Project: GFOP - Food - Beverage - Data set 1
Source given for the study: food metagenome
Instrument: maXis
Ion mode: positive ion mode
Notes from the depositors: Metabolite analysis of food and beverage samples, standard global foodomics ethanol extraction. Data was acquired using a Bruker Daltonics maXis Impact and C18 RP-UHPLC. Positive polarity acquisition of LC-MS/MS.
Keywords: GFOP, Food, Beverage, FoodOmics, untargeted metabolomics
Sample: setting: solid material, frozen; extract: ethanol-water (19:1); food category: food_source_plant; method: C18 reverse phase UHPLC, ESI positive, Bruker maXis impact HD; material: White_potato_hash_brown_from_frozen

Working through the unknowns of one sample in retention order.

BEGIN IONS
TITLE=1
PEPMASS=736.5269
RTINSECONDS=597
184.071 8
482.304 8 C26H45NO5P+
736.527 999 precursor
END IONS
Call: Ion formula probably C42H75NO7P+. This scan alone may not settle the call. (p = 0.72)

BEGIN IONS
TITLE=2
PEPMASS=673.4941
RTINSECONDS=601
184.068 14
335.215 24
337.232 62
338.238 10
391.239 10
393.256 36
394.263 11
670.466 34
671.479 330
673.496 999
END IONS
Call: Ion formula probably C39H68NaO7+. The selected precursor is its M+2 isotope peak. (p = 0.50)

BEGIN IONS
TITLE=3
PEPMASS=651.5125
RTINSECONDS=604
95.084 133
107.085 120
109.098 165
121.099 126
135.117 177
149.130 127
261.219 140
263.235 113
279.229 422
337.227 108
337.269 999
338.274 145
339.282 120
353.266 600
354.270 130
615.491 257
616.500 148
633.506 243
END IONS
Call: Mass differences fit 2 H2O to 615.491. By mass alone: 135.117 C10H15+, 107.085 C8H11+. Formula: undetermined. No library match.

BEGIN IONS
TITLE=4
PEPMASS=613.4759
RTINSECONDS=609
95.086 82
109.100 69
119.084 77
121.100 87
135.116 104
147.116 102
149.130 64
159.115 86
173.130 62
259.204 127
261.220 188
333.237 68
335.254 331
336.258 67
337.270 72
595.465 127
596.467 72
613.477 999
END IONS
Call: Mass differences fit H2O to 595.465. By mass alone: 95.086 C7H11+. Formula: undetermined. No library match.

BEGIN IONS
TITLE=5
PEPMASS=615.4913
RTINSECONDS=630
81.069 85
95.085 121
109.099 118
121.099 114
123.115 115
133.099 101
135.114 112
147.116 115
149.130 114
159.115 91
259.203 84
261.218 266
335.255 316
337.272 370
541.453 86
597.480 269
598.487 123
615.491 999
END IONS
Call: Ion formula probably C39H65O5+. The selected precursor is its M+2 isotope peak.

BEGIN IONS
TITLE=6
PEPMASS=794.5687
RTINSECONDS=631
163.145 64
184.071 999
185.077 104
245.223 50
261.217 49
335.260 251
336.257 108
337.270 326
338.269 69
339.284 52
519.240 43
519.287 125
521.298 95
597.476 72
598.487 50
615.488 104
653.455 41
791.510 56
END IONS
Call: The ion is C45H81NO8P+. This scan alone may not settle the call.

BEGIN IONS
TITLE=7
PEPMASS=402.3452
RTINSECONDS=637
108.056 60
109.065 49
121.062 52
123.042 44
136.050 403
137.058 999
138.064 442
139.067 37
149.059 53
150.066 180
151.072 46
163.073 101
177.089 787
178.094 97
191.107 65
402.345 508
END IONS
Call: By mass alone: 136.050 C6H6N3O+, 108.056 C5H6N3+. Formula: undetermined. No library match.

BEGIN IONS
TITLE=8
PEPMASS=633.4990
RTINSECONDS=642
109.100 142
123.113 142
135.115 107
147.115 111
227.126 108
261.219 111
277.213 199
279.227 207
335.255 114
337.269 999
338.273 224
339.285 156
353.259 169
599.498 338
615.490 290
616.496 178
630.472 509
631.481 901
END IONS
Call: Formula: undetermined. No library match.
